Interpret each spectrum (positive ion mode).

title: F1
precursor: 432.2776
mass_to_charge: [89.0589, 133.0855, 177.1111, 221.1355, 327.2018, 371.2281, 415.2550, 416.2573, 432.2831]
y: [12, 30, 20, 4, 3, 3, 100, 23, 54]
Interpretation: Likely Nonaethylene glycol, OCCOCCOCCOCCOCCOCCOCCOCCOCCO (C18H38O10, [M+NH4]+). Likely class: Organooxygen compounds. Estimated probability 0.87. Retention time: 2.7 min.
Peaks: 432.2831: precursor | 415.2550: C18H39O10+ (NH3 lost) | 177.1111: C8H17O4+ | 133.0855: C6H13O3+ | 89.0589: C4H9O2+
Candidates for C18H38O10 [M+NH4]+, with the chance of each: Nonaethylene glycol, OCCOCCOCCOCCOCCOCCOCCOCCOCCO, p=0.87 | none of these, p=0.13

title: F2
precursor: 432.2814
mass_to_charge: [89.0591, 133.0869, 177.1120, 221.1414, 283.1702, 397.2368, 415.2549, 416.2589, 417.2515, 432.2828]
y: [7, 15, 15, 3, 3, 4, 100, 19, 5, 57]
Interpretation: Likely Nonaethylene glycol, OCCOCCOCCOCCOCCOCCOCCOCCOCCO (C18H38O10, [M+NH4]+). Likely class: Organooxygen compounds. Estimated probability 0.85. Retention time: 2.7 min.
Peaks: 432.2828: precursor | 415.2549: C18H39O10+ (NH3 lost) | 177.1120: C8H17O4+ | 133.0869: C6H13O3+ | 89.0591: C4H9O2+
Candidates for C18H38O10 [M+NH4]+, with the chance of each: Nonaethylene glycol, OCCOCCOCCOCCOCCOCCOCCOCCOCCO, p=0.85 | none of these, p=0.15

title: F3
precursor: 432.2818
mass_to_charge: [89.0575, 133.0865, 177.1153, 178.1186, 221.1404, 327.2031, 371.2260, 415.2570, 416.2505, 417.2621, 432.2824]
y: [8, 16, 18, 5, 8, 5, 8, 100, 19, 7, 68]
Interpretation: Likely Nonaethylene glycol, OCCOCCOCCOCCOCCOCCOCCOCCOCCO (C18H38O10, [M+NH4]+). Likely class: Organooxygen compounds. Estimated probability 0.86. Retention time: 2.7 min.
Peaks: 432.2824: precursor | 416.2505: C17H38NO10+ (CH4 lost) | 415.2570: C18H39O10+ (NH3 lost) | 371.2260: C16H35O9+ (C2H7NO lost) | 327.2031: C14H31O8+ | 177.1153: C11H15NO+• | 133.0865: C6H13O3+
Candidates for C18H38O10 [M+NH4]+, with the chance of each: Nonaethylene glycol, OCCOCCOCCOCCOCCOCCOCCOCCOCCO, p=0.86 | none of these, p=0.14

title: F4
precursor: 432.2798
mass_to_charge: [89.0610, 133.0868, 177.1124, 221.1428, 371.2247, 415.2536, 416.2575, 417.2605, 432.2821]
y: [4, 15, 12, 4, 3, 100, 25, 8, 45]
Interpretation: Likely Nonaethylene glycol, OCCOCCOCCOCCOCCOCCOCCOCCOCCO (C18H38O10, [M+NH4]+). Likely class: Organooxygen compounds. Estimated probability 0.87. Retention time: 2.7 min.
Peaks: 432.2821: precursor | 415.2536: C18H39O10+ (NH3 lost) | 177.1124: C8H17O4+ | 133.0868: C6H13O3+ | 89.0610: C4H9O2+
Candidates for C18H38O10 [M+NH4]+, with the chance of each: Nonaethylene glycol, OCCOCCOCCOCCOCCOCCOCCOCCOCCO, p=0.87 | none of these, p=0.13

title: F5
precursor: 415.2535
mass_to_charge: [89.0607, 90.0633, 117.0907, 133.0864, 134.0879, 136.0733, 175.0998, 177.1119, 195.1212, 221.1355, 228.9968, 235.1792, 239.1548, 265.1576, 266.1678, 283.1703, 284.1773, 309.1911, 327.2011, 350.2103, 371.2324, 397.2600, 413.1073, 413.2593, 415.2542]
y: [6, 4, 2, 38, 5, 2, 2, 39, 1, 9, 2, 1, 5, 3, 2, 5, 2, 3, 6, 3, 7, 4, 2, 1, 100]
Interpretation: Likely Nonaethylene glycol, OCCOCCOCCOCCOCCOCCOCCOCCOCCO (C18H38O10, [M+H]+). This scan alone may not settle the call. Estimated probability 0.72. Retention time: 2.8 min.
Peaks: 415.2542: precursor | 327.2011: C14H31O8+ (C4H8O2 lost) | 309.1911: C14H29O7+ | 177.1119: C8H17O4+ | 133.0864: C6H13O3+ | 117.0907: C6H13O2+ | 89.0607: C4H9O2+
Candidates for C18H38O10 [M+H]+, with the chance of each: Nonaethylene glycol, OCCOCCOCCOCCOCCOCCOCCOCCOCCO, p=0.72 | OCCOCCOCCOCC(COCCO)COCCOCCOCCO, p=0.06 | OCCOCCOCCOCCOCCOCC(O)CCC(CO)(CO)CO, p=0.04 | none of these, p=0.18

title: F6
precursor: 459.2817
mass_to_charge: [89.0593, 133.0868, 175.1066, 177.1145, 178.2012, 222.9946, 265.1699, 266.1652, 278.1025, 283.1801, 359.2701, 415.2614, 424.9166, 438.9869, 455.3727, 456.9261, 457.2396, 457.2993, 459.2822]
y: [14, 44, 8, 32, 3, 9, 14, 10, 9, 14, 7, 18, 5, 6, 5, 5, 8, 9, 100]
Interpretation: Likely decaethylene glycol, OCCOCCOCCOCCOCCOCCOCCOCCOCCOCCO (C20H42O11, [M+H]+). Retention time: 2.8 min.

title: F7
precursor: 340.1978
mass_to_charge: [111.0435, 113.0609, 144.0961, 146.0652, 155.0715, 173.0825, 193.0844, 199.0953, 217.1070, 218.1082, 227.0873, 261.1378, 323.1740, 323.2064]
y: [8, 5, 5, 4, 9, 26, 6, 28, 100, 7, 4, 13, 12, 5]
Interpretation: Low-mass fragments fit 113.0609 C6H9O2+. Tentative formulas, best first: C18H27N3NaO2+ (71% of fragment height). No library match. Retention time: 2.8 min.

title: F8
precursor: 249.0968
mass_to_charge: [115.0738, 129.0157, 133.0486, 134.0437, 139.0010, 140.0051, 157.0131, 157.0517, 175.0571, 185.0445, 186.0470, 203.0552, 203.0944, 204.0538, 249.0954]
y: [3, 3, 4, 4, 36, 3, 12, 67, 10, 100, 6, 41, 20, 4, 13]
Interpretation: The ion is C10H17O7+. This scan alone may not settle the call. Retention time: 2.8 min.

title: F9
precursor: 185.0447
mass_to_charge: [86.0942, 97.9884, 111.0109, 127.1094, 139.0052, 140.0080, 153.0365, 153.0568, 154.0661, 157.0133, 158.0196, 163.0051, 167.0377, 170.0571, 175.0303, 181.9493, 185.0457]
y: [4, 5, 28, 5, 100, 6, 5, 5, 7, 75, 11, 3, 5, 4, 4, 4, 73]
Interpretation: The ion is C8H9O5+. This scan alone may not settle the call. Retention time: 2.8 min.

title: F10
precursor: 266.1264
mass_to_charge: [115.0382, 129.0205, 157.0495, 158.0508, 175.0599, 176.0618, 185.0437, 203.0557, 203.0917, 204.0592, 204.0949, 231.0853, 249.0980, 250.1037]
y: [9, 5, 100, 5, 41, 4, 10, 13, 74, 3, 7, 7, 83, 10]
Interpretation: No confident formula. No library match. Retention time: 2.9 min.

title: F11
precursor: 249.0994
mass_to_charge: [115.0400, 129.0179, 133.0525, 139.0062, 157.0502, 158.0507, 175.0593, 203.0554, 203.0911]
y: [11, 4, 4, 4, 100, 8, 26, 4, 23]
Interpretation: Tentative formulas, best first: C11H13N4O3+ (49% of fragment height). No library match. Retention time: 2.9 min.

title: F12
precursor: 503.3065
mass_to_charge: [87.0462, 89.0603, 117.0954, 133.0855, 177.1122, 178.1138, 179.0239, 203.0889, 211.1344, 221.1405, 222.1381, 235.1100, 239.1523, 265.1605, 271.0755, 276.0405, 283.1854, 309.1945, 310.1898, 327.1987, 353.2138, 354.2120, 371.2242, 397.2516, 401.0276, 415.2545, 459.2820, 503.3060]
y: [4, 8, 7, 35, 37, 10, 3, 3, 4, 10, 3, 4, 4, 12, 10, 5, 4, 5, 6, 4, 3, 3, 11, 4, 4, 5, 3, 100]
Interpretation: Likely undecaethylene glycol, OCCOCCOCCOCCOCCOCCOCCOCCOCCOCCOCCO (C22H46O12, [M+H]+). Likely class: Organooxygen compounds. Estimated probability 0.83. Retention time: 2.9 min.
Peaks: 503.3060: precursor | 459.2820: C20H43O11+ (C2H4O lost) | 415.2545: C18H39O10+ (C4H8O2 lost) | 265.1605: C19H21O+ | 211.1344: C12H19O3+ | 177.1122: C8H17O4+ | 133.0855: C6H13O3+ | 89.0603: C4H9O2+
Candidates for C22H46O12 [M+H]+, with the chance of each: undecaethylene glycol, OCCOCCOCCOCCOCCOCCOCCOCCOCCOCCOCCO, p=0.83 | none of these, p=0.17

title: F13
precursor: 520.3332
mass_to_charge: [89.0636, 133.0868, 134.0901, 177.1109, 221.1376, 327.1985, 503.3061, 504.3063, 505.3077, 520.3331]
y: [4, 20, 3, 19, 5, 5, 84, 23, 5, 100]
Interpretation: Tentatively undecaethylene glycol, OCCOCCOCCOCCOCCOCCOCCOCCOCCOCCOCCO (C22H46O12, [M+NH4]+). This scan alone may not settle the call. Estimated probability 0.69. Retention time: 3.0 min.
Peaks: 520.3331: precursor | 503.3061: C22H47O12+ (NH3 lost) | 221.1376: C10H21O5+ | 133.0868: C6H13O3+
Candidates for C22H46O12 [M+NH4]+, with the chance of each: undecaethylene glycol, OCCOCCOCCOCCOCCOCCOCCOCCOCCOCCOCCO, p=0.69 | none of these, p=0.31

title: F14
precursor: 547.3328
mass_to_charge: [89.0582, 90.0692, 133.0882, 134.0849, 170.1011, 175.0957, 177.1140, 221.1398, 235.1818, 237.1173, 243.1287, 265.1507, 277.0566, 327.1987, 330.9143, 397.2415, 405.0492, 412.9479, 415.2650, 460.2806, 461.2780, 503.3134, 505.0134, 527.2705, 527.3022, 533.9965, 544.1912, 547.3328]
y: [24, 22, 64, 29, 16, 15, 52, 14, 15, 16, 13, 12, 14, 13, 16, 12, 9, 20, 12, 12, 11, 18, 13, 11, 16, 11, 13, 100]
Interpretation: The ion is C24H51O13+. This scan alone may not settle the call. Much of the strong signal is not assigned to this ion. Retention time: 3.0 min.

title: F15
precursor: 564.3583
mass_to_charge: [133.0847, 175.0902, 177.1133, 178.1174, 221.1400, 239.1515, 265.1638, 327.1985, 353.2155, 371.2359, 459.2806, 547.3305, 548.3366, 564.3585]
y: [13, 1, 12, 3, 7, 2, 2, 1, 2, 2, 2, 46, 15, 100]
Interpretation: Likely dodecaethylene glycol, OCCOCCOCCOCCOCCOCCOCCOCCOCCOCCOCCOCCO (C24H50O13, [M+NH4]+). Likely class: Organooxygen compounds. This scan alone may not settle the call. Estimated probability 0.80. Retention time: 3.0 min.
Peaks: 564.3585: precursor | 547.3305: C24H51O13+ (NH3 lost) | 265.1638: C12H25O6+ | 221.1400: C10H21O5+ | 177.1133: C8H17O4+
Candidates for C24H50O13 [M+NH4]+, with the chance of each: dodecaethylene glycol, OCCOCCOCCOCCOCCOCCOCCOCCOCCOCCOCCOCCO, p=0.80 | none of these, p=0.20

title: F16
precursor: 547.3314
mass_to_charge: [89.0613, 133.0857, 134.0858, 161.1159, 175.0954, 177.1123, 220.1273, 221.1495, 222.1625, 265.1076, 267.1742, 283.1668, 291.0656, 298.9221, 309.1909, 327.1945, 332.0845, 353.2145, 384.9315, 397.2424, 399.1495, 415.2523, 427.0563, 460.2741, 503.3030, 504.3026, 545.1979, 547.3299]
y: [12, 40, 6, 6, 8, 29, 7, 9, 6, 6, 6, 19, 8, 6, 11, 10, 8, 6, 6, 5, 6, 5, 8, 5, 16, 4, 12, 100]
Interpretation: Tentatively dodecaethylene glycol, OCCOCCOCCOCCOCCOCCOCCOCCOCCOCCOCCOCCO (C24H50O13, [M+H]+). Retention time: 3.0 min.

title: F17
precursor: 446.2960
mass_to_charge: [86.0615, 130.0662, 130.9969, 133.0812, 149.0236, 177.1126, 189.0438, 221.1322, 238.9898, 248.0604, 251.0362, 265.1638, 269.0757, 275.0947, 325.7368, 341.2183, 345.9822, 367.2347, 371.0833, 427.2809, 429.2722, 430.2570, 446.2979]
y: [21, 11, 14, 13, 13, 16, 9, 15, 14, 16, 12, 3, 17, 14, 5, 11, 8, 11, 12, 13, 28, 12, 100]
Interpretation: The ion is C19H44NO10+. This scan alone may not settle the call. Estimated probability 0.92. Retention time: 3.0 min.
Peaks: 446.2979: precursor | 429.2722: C19H41O10+ (NH3 lost) | 367.2347: C17H35O8+ (C2H9NO2 lost) | 341.2183: C15H33O8+ | 248.0604: C5H14NO10+ | 221.1322: C17H17+ | 177.1126: C8H17O4+ | 149.0236: C8H5O3+ | 130.9969: C4H3O5+

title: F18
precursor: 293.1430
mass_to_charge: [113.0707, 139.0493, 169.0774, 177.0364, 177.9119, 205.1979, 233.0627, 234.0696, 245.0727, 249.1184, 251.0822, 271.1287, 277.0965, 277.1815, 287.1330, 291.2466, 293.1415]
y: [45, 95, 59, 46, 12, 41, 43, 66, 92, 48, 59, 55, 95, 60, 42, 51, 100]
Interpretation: Mass differences fit C3H9N to 234.0696. Low-mass fragments fit 113.0707 C5H9N2O+. No confident formula. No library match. Retention time: 3.0 min.

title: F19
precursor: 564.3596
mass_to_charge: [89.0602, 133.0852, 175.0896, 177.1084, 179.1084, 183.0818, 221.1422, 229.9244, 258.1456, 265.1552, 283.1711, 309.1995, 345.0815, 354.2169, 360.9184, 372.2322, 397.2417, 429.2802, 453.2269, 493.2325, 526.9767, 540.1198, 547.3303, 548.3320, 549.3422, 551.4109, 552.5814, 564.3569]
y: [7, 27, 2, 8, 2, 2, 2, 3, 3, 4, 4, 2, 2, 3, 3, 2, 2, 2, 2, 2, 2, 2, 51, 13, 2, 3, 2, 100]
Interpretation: Likely dodecaethylene glycol, OCCOCCOCCOCCOCCOCCOCCOCCOCCOCCOCCOCCO (C24H50O13, [M+NH4]+). Likely class: Organooxygen compounds. This scan alone may not settle the call. Estimated probability 0.80. Retention time: 3.1 min.
Peaks: 564.3569: precursor | 547.3303: C24H51O13+ (NH3 lost) | 283.1711: C19H23O2+ | 133.0852: C6H13O3+ | 89.0602: C4H9O2+
Candidates for C24H50O13 [M+NH4]+, with the chance of each: dodecaethylene glycol, OCCOCCOCCOCCOCCOCCOCCOCCOCCOCCOCCOCCO, p=0.80 | none of these, p=0.20

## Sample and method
Organism or sample type: Homo sapiens
Instrument: maXis
Preparation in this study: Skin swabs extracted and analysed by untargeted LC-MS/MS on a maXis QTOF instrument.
Clinical group: psoriasis
Material: skin swab
Study: Skin psoriasis molecular cartography study - full data - Subject 1-22
MassIVE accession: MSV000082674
